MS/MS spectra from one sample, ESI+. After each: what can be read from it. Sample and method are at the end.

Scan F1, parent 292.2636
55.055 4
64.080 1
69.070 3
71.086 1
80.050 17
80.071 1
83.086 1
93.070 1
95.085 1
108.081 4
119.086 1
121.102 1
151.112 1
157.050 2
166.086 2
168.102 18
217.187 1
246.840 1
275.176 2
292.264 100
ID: Tentative composition C19H34NO+. Retention time: 230 s.
Chance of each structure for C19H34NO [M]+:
- 0.11 OCCCCCCCCCCCCCC[n+]1ccccc1 (in silico)
- 0.05 1-pyridin-1-ium-1-yltetradecan-2-ol, CCCCCCCCCCCCC(O)C[n+]1ccccc1
- 0.84 something else
Peak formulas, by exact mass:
- 55.055 C4H7+
- 69.070 C5H9+
- 71.086 C5H11+
- 80.050 C5H6N+
- 83.086 C6H11+
- 93.070 C7H9+
- 95.085 C7H11+
- 108.081 C7H10N+
- 119.086 C9H11+
- 121.102 C9H13+
- 151.112 C10H15O+
- 292.264 precursor

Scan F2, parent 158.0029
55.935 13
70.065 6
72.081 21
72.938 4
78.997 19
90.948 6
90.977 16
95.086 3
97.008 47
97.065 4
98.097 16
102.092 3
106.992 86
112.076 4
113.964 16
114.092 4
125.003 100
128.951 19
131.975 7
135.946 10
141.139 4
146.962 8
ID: No annotation. Retention time: 230 s.

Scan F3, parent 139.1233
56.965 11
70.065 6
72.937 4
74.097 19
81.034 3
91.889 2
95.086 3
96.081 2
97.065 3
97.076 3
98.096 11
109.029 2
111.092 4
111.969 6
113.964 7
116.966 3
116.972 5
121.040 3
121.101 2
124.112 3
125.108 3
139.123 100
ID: Tentative composition C8H15N2+. This spectrum alone may not be enough to confirm it. Retention time: 230 s.
Peak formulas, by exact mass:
- 70.065 C4H8N+ (C4H7N lost)
- 74.097 C4H12N+ (C4H3N lost)
- 95.086 C7H11+ (CH4N2 lost)
- 96.081 C6H10N+ (C2H5N lost)
- 97.076 C5H9N2+ (C3H6 lost)
- 98.096 C6H12N+ (C2H3N lost)
- 111.092 C6H11N2+ (C2H4 lost)
- 125.108 C7H13N2+ (CH2 lost)
- 139.123 precursor

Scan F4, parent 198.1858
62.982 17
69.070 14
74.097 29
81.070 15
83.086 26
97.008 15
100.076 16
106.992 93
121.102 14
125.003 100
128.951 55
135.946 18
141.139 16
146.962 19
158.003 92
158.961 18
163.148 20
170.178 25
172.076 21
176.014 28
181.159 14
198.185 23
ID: Tentative composition C12H24NO+. Much of the strong signal is not assigned to this ion. Retention time: 231 s.

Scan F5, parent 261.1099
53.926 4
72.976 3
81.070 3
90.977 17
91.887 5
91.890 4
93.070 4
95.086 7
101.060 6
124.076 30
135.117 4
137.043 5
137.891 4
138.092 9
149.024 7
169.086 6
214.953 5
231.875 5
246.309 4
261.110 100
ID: Ion formula C13H18NaO4+; adduct and structure open. This ion alone may not settle the call. Retention time: 231 s.

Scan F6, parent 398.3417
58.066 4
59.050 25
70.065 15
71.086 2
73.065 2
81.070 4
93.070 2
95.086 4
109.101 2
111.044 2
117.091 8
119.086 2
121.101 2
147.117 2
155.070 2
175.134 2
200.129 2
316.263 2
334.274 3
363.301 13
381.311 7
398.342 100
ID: Tentative composition C27H44NO+. A better scan would help confirm this. Retention time: 231 s.
Peak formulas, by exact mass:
- 58.066 C3H8N+
- 59.050 C3H7O+
- 70.065 C4H8N+
- 71.086 C5H11+
- 73.065 C4H9O+
- 81.070 C6H9+
- 93.070 C7H9+
- 95.086 C7H11+
- 109.101 C8H13+
- 119.086 C9H11+
- 121.101 C9H13+
- 147.117 C11H15+
- 316.263 C21H34NO+ (C6H10 lost)
- 398.342 precursor

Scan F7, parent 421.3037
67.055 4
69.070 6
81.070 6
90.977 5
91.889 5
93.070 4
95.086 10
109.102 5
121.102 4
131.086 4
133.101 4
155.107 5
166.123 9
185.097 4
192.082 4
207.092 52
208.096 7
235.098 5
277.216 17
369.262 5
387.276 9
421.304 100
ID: Low-mass fragments fit 166.123 C10H16NO+, 155.107 C9H15O2+, 133.101 C10H13+, 131.086 C10H11+, 121.102 C9H13+, 109.102 C8H13+, 95.086 C7H11+, 93.070 C7H9+, 81.070 C6H9+, 69.070 C5H9+, 67.055 C5H7+. Retention time: 233 s.

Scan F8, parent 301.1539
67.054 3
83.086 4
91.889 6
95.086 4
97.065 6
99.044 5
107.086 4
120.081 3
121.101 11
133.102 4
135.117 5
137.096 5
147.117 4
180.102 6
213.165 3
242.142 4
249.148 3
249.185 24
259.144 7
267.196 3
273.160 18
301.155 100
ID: Tentative composition C17H21N2O3+. A better scan would help confirm this. Retention time: 233 s.
Peak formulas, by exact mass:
- 67.054 C5H7+
- 83.086 C6H11+
- 95.086 C7H11+
- 97.065 C6H9O+
- 99.044 C5H7O2+
- 107.086 C8H11+
- 120.081 C8H10N+
- 121.101 C9H13+
- 133.102 C10H13+
- 135.117 C10H15+
- 137.096 C9H13O+
- 147.117 C11H15+
- 180.102 C10H14NO2+
- 213.165 C16H21+ (CN2O3 lost)
- 242.142 C15H18N2O+•
- 259.144 C15H19N2O2+ (C2H2O lost)
- 273.160 C16H21N2O2+ (CO lost)
- 301.155 precursor

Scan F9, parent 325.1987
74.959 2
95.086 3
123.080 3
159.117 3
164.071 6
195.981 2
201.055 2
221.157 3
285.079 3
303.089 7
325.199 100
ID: Ion formula C16H30NaO5+; adduct and structure open. This ion alone may not settle the call. Retention time: 235 s.

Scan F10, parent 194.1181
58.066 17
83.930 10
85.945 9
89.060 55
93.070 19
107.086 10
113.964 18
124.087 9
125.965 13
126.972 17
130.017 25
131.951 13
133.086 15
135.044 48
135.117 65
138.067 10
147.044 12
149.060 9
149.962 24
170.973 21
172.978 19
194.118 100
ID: Tentative composition C11H16NO2+. Retention time: 236 s.
Chance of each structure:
- 0.29 (4-carboxyphenyl)methyl-trimethylazanium, C[N+](C)(C)Cc1ccc(C(=O)O)cc1 as [M]+
- 0.08 1,3-Benzodioxolylbutanamine, CCC(N)Cc1ccc2c(c1)OCO2 as [M+H]+
- 0.63 something else
Peak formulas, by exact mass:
- 58.066 C3H8N+
- 93.070 C7H9+
- 107.086 C8H11+ (C3H5NO2 lost)
- 135.044 C8H7O2+ (C3H9N lost)
- 135.117 C10H15+ (CHNO2 lost)
- 138.067 C8H10O2+•
- 149.060 C9H9O2+ (C2H7N lost)
- 194.118 precursor

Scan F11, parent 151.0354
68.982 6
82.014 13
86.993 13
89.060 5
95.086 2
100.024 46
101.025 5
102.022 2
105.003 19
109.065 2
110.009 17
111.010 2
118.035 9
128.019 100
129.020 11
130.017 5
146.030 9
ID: Probably not a sample metabolite as such: magnesium adduct ion, MgC5H7N2O2+. Retention time: 238 s.

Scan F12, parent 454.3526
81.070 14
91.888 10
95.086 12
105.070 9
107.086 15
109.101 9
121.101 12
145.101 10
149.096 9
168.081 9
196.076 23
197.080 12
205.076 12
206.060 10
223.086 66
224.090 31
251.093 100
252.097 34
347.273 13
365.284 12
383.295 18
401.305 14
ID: Ion formula C26H48NO5+; adduct and structure open. A better scan would help confirm this. Much of the strong signal is not assigned to this ion. Retention time: 239 s.

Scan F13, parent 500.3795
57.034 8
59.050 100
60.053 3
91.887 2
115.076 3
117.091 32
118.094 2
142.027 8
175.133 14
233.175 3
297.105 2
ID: [M+NH4]+ of C24H50O9, probably PPG (8), CC(O)COC(C)COC(C)COC(C)COC(C)COC(C)COC(C)COC(C)CO. Class: Organooxygen compounds. Retention time: 239 s.
Chance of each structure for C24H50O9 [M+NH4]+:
- 0.71 PPG (8), CC(O)COC(C)COC(C)COC(C)COC(C)COC(C)COC(C)COC(C)CO
- 0.06 CC(O)COC(C)COC(C)COC(C)COCC(C)OCC(C)OCC(C)OCC(C)O
- 0.23 something else
Peak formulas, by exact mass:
- 57.034 C3H5O+
- 59.050 C3H7O+
- 117.091 C6H13O2+
- 175.133 C9H19O3+

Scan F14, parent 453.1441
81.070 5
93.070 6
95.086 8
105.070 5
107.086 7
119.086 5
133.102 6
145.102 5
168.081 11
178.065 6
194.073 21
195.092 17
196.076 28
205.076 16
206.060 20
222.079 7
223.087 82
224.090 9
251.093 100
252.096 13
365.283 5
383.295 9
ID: Tentatively CCCCc1nc(Cl)c(C(=O)O)n1Cc1ccc(-c2ccc(O)cc2-c2nn[nH]n2)cc1 or a related isomer (C22H21ClN6O3, [M+H]+). Retention time: 239 s.
Chance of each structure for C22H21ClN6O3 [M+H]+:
- 0.09 CCCCc1nc(Cl)c(C(=O)O)n1Cc1ccc(-c2ccccc2-c2nn[nH]n2)c(O)c1 (in silico)
- 0.08 CCCCc1nc(Cl)c(C(=O)O)n1Cc1ccc(-c2ccc(O)cc2-c2nn[nH]n2)cc1
- 0.04 CCCCc1nc(Cl)c(C(=O)O)n1Cc1ccc(-c2cc(O)ccc2-c2nn[nH]n2)cc1 (in silico)
- 0.79 something else
Peak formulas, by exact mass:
- 81.070 C6H9+
- 93.070 C7H9+
- 95.086 C7H11+
- 105.070 C8H9+
- 107.086 C8H11+
- 119.086 C9H11+
- 133.102 C10H13+
- 145.102 C11H13+
- 168.081 C12H10N+
- 178.065 C13H8N+
- 194.073 C11H13ClN+
- 195.092 C13H11N2+
- 196.076 C13H10NO+
- 205.076 C14H9N2+
- 206.060 C14H8NO+
- 222.079 C11H13ClN3+
- 223.087 C14H11N2O+
- 251.093 C14H11N4O+

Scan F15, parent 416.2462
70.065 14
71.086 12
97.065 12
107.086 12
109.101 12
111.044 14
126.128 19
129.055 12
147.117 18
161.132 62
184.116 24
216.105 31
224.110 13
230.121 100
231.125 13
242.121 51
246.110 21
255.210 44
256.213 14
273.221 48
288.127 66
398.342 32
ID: Candidate ion formulas, none certain: C21H38NO5S+ (83% of fragment height). Top candidate: [M+H]+ of C21H37NO5S. Under C21H38NO5S+: main product ions: 288.127 C13H22NO4S+, 273.221 C19H29O+, 255.210 C19H27+, 242.121 C12H20NO2S+, 230.121 C11H20NO2S+, 224.110 C12H18NOS+, 216.105 C10H18NO2S+, 184.116 C10H18NS+, 161.132 C12H17+, 147.117 C11H15+, 129.055 C6H9O3+, 126.128 C8H16N+, 111.044 C6H7O2+, 109.101 C8H13+, 107.086 C8H11+, 97.065 C6H9O+, 71.086 C5H11+, 70.065 C4H8N+. Retention time: 239 s.

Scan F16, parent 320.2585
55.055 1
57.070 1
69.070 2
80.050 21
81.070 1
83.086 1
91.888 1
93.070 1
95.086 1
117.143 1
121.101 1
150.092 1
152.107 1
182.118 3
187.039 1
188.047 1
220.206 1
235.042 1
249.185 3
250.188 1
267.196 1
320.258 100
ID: Tentatively 15-pyridin-1-ium-1-ylpentadecanoic acid, O=C(O)CCCCCCCCCCCCCC[n+]1ccccc1 or a related isomer (C20H34NO2, [M]+). Retention time: 240 s.
Chance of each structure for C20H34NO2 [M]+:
- 0.59 15-pyridin-1-ium-1-ylpentadecanoic acid, O=C(O)CCCCCCCCCCCCCC[n+]1ccccc1
- 0.41 something else
Peak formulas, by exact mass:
- 55.055 C4H7+
- 57.070 C4H9+
- 69.070 C5H9+
- 80.050 C5H6N+
- 81.070 C6H9+
- 83.086 C6H11+
- 93.070 C7H9+
- 95.086 C7H11+
- 121.101 C9H13+
- 150.092 C9H12NO+
- 152.107 C9H14NO+
- 182.118 C10H16NO2+
- 220.206 C15H26N+
- 249.185 C16H25O2+ (C4H9N lost)
- 320.258 precursor

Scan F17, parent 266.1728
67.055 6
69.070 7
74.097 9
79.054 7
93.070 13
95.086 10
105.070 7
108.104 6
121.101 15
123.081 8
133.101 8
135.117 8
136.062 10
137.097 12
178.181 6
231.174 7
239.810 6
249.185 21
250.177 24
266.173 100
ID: Ion C13H25NNaO3+, likely [M+Na]+ of C13H25NO3; structure open. This ion alone may not settle the call. Retention time: 240 s.
Peak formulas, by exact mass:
- 67.055 C5H7+
- 69.070 C5H9+
- 74.097 C4H12N+
- 79.054 C6H7+
- 93.070 C7H9+
- 95.086 C7H11+
- 105.070 C8H9+
- 121.101 C9H13+
- 123.081 C8H11O+
- 133.101 C10H13+
- 135.117 C10H15+
- 137.097 C9H13O+
- 266.173 precursor

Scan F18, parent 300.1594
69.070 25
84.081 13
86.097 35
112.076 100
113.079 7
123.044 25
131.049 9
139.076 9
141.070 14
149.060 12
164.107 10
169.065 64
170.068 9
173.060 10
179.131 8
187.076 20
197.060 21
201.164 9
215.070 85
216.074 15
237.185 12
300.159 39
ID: [M+H]+ of C18H21NO3; best candidate, uncertain: O=C(C=CC=CC=Cc1ccc(O)c(O)c1)N1CCCCC1. Retention time: 241 s.
Chance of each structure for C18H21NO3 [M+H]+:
- 0.55 O=C(C=CC=CC=Cc1ccc(O)c(O)c1)N1CCCCC1
- 0.45 something else
Peak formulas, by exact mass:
- 69.070 C5H9+
- 84.081 C5H10N+
- 86.097 C5H12N+
- 112.076 C6H10NO+
- 123.044 C7H7O2+
- 131.049 C9H7O+
- 139.076 C8H11O2+
- 141.070 C11H9+
- 149.060 C9H9O2+
- 164.107 C10H14NO+
- 169.065 C12H9O+
- 173.060 C11H9O2+
- 187.076 C12H11O2+
- 197.060 C13H9O2+
- 201.164 C15H21+ (C3HNO3 lost)
- 215.070 C13H11O3+ (C5H11N lost)
- 300.159 precursor

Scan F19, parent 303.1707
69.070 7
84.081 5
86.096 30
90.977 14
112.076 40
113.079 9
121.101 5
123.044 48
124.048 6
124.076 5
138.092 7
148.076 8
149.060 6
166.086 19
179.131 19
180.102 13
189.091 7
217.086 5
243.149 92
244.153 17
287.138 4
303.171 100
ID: Ion C17H23N2O3+, likely [M+H]+ of C17H22N2O3; structure open. A better scan would help confirm this. Retention time: 241 s.
Chance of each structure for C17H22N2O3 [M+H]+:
- 0.23 CCC1=C(C)C(=O)NC1=Cc1[nH]c(C)c(CCC(=O)O)c1C
- 0.77 something else
Peak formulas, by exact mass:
- 69.070 C5H9+
- 84.081 C5H10N+
- 86.096 C5H12N+
- 112.076 C6H10NO+
- 121.101 C9H13+
- 123.044 C7H7O2+
- 124.076 C7H10NO+
- 138.092 C8H12NO+
- 148.076 C9H10NO+
- 149.060 C9H9O2+
- 166.086 C9H12NO2+
- 179.131 C11H17NO+•
- 180.102 C10H14NO2+
- 189.091 C12H13O2+
- 217.086 C13H13O3+ (C4H10N2 lost)
- 243.149 C15H19N2O+ (C2H4O2 lost)
- 303.171 precursor

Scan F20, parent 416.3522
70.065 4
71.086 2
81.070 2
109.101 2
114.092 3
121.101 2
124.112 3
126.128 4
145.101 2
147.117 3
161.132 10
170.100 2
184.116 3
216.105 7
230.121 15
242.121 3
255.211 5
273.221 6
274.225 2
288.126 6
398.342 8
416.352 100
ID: [M+H]+ of C27H45NO2; best candidate, uncertain: Tomatidine, CC1CCC2(NC1)OC1CC3C4CCC5CC(O)CCC5(C)C4CCC3(C)C1C2C. Class: Steroids and steroid derivatives. Retention time: 242 s.
Chance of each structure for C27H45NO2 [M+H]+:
- 0.66 Tomatidine, CC1CCC2(NC1)OC1CC3C4CCC5CC(O)CCC5(C)C4CCC3(C)C1C2C
- 0.04 CC1=C(CCC(C)CN)OC2CC3C4CCC5CC(O)CCC5(C)C4CCC3(C)C12
- 0.03 COC1CCC2C(CCC3C2CCC2(C)C3CC3OC4(CCC(C)CN4)C(C)C32)C1
- 0.27 something else
Peak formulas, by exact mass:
- 70.065 C4H8N+
- 71.086 C5H11+
- 81.070 C6H9+
- 109.101 C8H13+
- 114.092 C6H12NO+
- 121.101 C9H13+
- 124.112 C8H14N+
- 126.128 C8H16N+
- 145.101 C11H13+
- 147.117 C11H15+
- 161.132 C12H17+
- 255.211 C19H27+
- 273.221 C19H29O+
- 398.342 C27H44NO+ (H2O lost)
- 416.352 precursor

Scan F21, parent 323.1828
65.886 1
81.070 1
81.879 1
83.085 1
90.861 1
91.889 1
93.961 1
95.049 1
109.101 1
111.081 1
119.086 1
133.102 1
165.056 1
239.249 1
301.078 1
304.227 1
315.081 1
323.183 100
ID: Ion formula C16H28NaO5+; adduct and structure open. This ion alone may not settle the call. Retention time: 242 s.

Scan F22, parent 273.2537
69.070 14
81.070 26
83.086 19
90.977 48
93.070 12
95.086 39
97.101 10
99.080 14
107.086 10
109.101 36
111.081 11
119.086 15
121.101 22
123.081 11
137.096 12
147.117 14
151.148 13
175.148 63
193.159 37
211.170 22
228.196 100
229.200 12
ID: Mass differences fit C2H7N to 228.196. Low-mass fragments fit 151.148 C11H19+, 109.101 C8H13+, 99.080 C6H11O+, 97.101 C7H13+, 95.086 C7H11+, 83.086 C6H11+, 81.070 C6H9+, 69.070 C5H9+. Retention time: 242 s.
